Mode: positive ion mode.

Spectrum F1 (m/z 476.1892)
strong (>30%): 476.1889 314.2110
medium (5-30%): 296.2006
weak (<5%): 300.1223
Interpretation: Tentative composition C28H30NO4S+. Elutes at 5.3 min.

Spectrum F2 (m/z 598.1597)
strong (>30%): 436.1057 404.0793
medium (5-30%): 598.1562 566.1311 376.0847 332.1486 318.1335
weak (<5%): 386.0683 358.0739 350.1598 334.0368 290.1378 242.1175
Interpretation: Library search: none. Candidate ion formulas, none certain: C20H33NNaO18+ (score 0.32, explains 100%); C26H32NO13S+ (score 0.16, explains 100%). Losses from the precursor: C6H10O5 to 436.1057. Elutes at 5.5 min.

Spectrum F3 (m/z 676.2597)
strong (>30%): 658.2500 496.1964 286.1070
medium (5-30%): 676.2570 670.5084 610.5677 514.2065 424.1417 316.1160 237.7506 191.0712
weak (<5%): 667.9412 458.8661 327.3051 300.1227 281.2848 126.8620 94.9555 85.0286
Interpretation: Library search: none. Candidate ion formulas, none certain: C33H42NO14+ (score 0.86, explains 70%). Top candidate: [M+H]+ of C33H41NO14. Under C33H42NO14+: fragment formulas: 658.2500 C33H40NO13+, 514.2065 C27H32NO9+, 496.1964 C27H30NO8+, 300.1227 C17H18NO4+, 286.1070 C16H16NO4+, 191.0712 C11H11O3+. Losses from the precursor: H2O to 658.2500, C6H12O6 to 496.1964. Elutes at 5.5 min.

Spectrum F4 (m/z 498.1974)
strong (>30%): 498.1979 [C23H32NO11+ (precursor)] 336.1805 [C18H26NO5+] 336.1429 [C17H22NO6+] 304.1175 [C16H18NO5+]
medium (5-30%): 466.1717 [C22H28NO10+ (loss of CH4O)] 318.1689 [C18H24NO4+] 318.1324 [C17H20NO5+] 317.1573 316.1539 [C18H22NO4+] 276.1221 [C15H18NO4+] 262.1084 [C14H16NO4+]
weak (<5%): 313.2831 162.8552 136.1681
Interpretation: C23H32NO11+; most likely C23H31NO11 as [M+H]+. No structure assigned. Confidence 0.85. Elutes at 5.6 min.

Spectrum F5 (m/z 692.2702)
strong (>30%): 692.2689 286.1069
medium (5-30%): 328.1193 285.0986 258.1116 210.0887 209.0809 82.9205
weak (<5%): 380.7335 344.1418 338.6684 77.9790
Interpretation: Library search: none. Candidate ion formulas, none certain: C37H42NO12+ (score 0.55, explains 75%). Under C37H42NO12+: fragment formulas: 344.1418 C26H18N+, 328.1193 C18H18NO5+, 286.1069 C16H16NO4+, 258.1116 C15H16NO3+, 209.0809 C11H13O4+. Elutes at 5.6 min.

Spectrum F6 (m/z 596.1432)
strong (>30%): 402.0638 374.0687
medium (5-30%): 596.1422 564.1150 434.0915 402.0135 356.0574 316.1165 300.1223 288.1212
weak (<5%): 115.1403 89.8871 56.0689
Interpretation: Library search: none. Candidate ion formulas, none certain: C26H30NO13S+ (score 0.84, explains 88%). Under C26H30NO13S+: peaks explained: 564.1150 C25H26NO12S+, 402.0638 C19H16NO7S+, 402.0135 C14H12NO11S+, 374.0687 C18H16NO6S+, 356.0574 C18H14NO5S+, 300.1223 C17H18NO4+. Losses from the precursor: C6H10O5 to 434.0915. Elutes at 5.7 min.

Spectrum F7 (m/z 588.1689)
strong (>30%): 588.1680 [C26H31NNaO13+ (precursor)] 544.1784 [C25H31NNaO11+ (loss of CO2)] 502.1680 [C23H29NNaO10+ (loss of C3H2O3)]
medium (5-30%): 340.1151 [C17H19NNaO5+] 300.1233 [C17H18NO4+]
weak (<5%): 484.1570 368.1113 340.2260 324.1209 322.2167 322.1045
Interpretation: Tentative composition C26H31NNaO13+. Confidence 0.76. Elutes at 5.8 min.

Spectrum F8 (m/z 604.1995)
strong (>30%): 604.1985 [C27H35NNaO13+ (precursor)] 442.1857 340.1516 [C18H23NNaO4+] 316.1539 [C18H22NO4+] 262.1071 [C14H16NO4+]
medium (5-30%): 560.2097 [C26H35NNaO11+ (loss of CO2)] 518.1996 [C24H33NNaO10+ (loss of C3H2O3)] 356.1461 [C18H23NNaO5+] 316.2261 304.1540 [C17H22NO4+] 287.0368 [C9H12NaO9+]
weak (<5%): 518.1299 466.1846 338.1364 301.1319 300.1229 298.2171 276.1237 250.1060 231.0898 139.0402
Interpretation: C27H35NNaO13+; most likely C27H35NO13 as [M+Na]+. No structure assigned. Confidence 0.85. Elutes at 5.8 min.

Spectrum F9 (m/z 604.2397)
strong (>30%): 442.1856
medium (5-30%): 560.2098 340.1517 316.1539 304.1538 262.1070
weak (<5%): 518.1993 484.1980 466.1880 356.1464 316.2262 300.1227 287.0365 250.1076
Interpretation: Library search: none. Candidate ion formulas, none certain: C30H38NO12+ (score 0.66, explains 96%). Under C30H38NO12+: fragment formulas: 560.2098 C28H34NO11+, 442.1856 C24H28NO7+, 316.1539 C18H22NO4+, 304.1538 C17H22NO4+, 262.1070 C14H16NO4+. Losses from the precursor: C6H10O5 to 442.1856. Elutes at 5.8 min.

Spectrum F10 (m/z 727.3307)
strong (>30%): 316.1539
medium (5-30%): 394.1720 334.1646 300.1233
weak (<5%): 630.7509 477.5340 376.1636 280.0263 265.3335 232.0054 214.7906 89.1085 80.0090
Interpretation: Tentative composition C37H52NaO13+. This ion alone may not settle the call. Elutes at 5.9 min.

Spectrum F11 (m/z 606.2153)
strong (>30%): 606.2150 [C27H37NNaO13+ (precursor)] 562.2254 [C26H37NNaO11+ (loss of CO2)] 520.2149 [C24H35NNaO10+ (loss of C3H2O3)]
medium (5-30%): 358.1620 [C18H25NNaO5+] 318.1700 [C18H24NO4+]
weak (<5%): 588.2072 547.1991 532.1778 502.2023 400.1718 386.1590 340.1515 317.1577 304.1183 300.1224 262.1070 [C14H16NO4+] 152.0565
Interpretation: C27H37NNaO13+; most likely C27H37NO13 as [M+Na]+. No structure assigned. This ion alone may not settle the call. Confidence 0.89. Elutes at 6.0 min.

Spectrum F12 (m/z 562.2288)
strong (>30%): 562.2271 [C28H36NO11+ (precursor)] 304.1902 [C18H26NO3+] 260.1278 [C15H18NO3+] 204.0654 [C11H10NO3+]
medium (5-30%): 422.1817 [C21H28NO8+] 332.2222 [C20H30NO3+] 314.2101 [C20H28NO2+] 300.1243 [C17H18NO4+] 190.0492 [C10H8NO3+] 173.0809 [C8H13O4+] 155.0704 [C8H11O3+] 141.0547 [C7H9O3+] 85.0289 [C4H5O2+]
weak (<5%): 538.2071 294.7650 208.7911 175.1472 [C13H19+] 127.0389 110.1009 65.9738
Interpretation: Tentative composition C28H36NO11+. A better scan would help confirm this. Confidence 0.70. Elutes at 6.0 min.

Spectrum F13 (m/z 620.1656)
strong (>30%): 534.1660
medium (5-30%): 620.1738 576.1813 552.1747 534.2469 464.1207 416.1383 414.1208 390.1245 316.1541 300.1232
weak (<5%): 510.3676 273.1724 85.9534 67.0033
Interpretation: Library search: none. Candidate ion formulas, none certain: C25H36NO13P2+ (score 0.11, explains 85%). Losses from the precursor: C3H2O3 to 534.1660. Elutes at 6.0 min.

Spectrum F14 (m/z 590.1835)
strong (>30%): 590.1841 [C26H33NNaO13+ (precursor)] 546.1942 [C25H33NNaO11+ (loss of CO2)]
medium (5-30%): 504.1833 [C23H31NNaO10+ (loss of C3H2O3)] 342.2423 342.1306 [C17H21NNaO5+] 316.2267 [C20H30NO2+] 288.1954 [C18H26NO2+]
weak (<5%): 486.1736 428.1603 427.1562 426.1557 346.1283 332.2216 324.2328 300.1226 298.2159 [C20H28NO+] 288.1241 270.1857 247.0788 246.0765
Interpretation: Tentative composition C26H33NNaO13+. This ion alone may not settle the call. Confidence 0.64. Elutes at 6.0 min.

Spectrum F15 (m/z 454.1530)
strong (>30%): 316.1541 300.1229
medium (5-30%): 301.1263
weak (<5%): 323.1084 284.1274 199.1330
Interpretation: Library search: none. Candidate ion formulas, none certain: C21H28NO8S+ (score 0.82, explains 100%). Under C21H28NO8S+: assigned ions: 316.1541 C18H22NO4+, 301.1263 C18H21O2S+, 300.1229 C17H18NO4+. Elutes at 6.0 min.

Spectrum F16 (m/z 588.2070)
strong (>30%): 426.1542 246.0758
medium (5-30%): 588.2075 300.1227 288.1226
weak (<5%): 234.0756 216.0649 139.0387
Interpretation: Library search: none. Candidate ion formulas, none certain: C29H34NO12+ (score 0.74, explains 100%). Under C29H34NO12+: assigned ions: 426.1542 C23H24NO7+, 300.1227 C17H18NO4+, 288.1226 C16H18NO4+, 246.0758 C13H12NO4+. Losses from the precursor: C6H10O5 to 426.1542. Elutes at 6.0 min.

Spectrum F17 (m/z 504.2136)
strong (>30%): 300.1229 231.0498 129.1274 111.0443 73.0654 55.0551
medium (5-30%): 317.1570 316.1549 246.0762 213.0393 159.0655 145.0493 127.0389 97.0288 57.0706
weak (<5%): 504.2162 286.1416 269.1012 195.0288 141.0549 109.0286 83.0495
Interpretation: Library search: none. No confident formula. By mass alone: 129.1274 C8H17O+, 111.0443 C6H7O2+, 97.0288 C5H5O2+, 73.0654 C4H9O+, 57.0706 C4H9+, 55.0551 C4H7+. Elutes at 6.1 min.

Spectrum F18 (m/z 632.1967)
strong (>30%): 470.1437 [C24H24NO9+] 452.1337 [C24H22NO8+] 246.0757 [C13H12NO4+]
medium (5-30%): 614.1873 [C30H32NO13+ (loss of H2O)] 316.1544 [C18H22NO4+] 288.1226 [C16H18NO4+] 234.0757 [C12H12NO4+]
weak (<5%): 632.2036 [C30H34NO14+ (precursor)] 434.1285 402.1490 316.1188 301.1261 300.1229 [C17H18NO4+] 268.7807 216.0659 162.8485 99.8523 85.0288 82.9216 61.9785
Interpretation: C30H34NO14+; most likely C30H33NO14 as [M+H]+. No structure assigned. Confidence 0.73. Elutes at 6.2 min.

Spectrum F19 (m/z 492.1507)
strong (>30%): 300.1227 [C17H18NO4+]
medium (5-30%): 191.1064 [C12H15O2+] 152.0569
weak (<5%): 342.1557 290.1712 288.1732 276.1232 218.0614 205.9598 108.8476 98.1067
Interpretation: Tentative composition C23H26NO11+. This ion alone may not settle the call. Confidence 0.68. Elutes at 6.2 min.

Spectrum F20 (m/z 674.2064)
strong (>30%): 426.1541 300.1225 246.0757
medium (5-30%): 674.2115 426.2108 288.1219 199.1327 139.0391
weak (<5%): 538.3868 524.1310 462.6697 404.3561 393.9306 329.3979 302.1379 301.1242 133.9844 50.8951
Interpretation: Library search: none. Candidate ion formulas, none certain: C25H41NO18P+ (score 0.27, explains 84%); C32H36NO15+ (score 0.23, explains 77%). By mass alone: 139.0391 C7H7O3+. Elutes at 6.2 min.

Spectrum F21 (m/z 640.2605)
strong (>30%): 288.1229 [C16H18NO4+]
medium (5-30%): 622.2485 [C30H40NO13+ (loss of H2O)] 316.1537 [C18H22NO4+] 306.1328 [C16H20NO5+]
weak (<5%): 590.2242 546.2331 [C28H36NO10+ (loss of C2H6O4)] 450.1758 342.1691 328.3111 300.1229 234.0759 [C12H12NO4+] 149.8701
Interpretation: Tentative composition C30H42NO14+. Confidence 0.73. Elutes at 6.3 min.

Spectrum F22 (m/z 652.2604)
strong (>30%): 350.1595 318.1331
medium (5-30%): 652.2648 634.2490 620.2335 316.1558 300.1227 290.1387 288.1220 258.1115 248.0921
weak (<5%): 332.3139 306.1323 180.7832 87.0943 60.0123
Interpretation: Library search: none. Candidate ion formulas, none certain: C31H42NO14+ (score 0.90, explains 84%). Under C31H42NO14+: main product ions: 634.2490 C31H40NO13+, 620.2335 C30H38NO13+, 350.1595 C18H24NO6+, 318.1331 C17H20NO5+, 316.1558 C18H22NO4+, 306.1323 C16H20NO5+, 300.1227 C17H18NO4+, 290.1387 C16H20NO4+, 288.1220 C16H18NO4+, 258.1115 C15H16NO3+, 248.0921 C13H14NO4+. Elutes at 6.3 min.

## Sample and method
Organism: Ptelea trifoliata
Instrument: Orbitrap Fusion
Sample: setting: botanical garden, adult live plants; material: flower
Study: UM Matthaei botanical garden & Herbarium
Keywords: Plant peptides
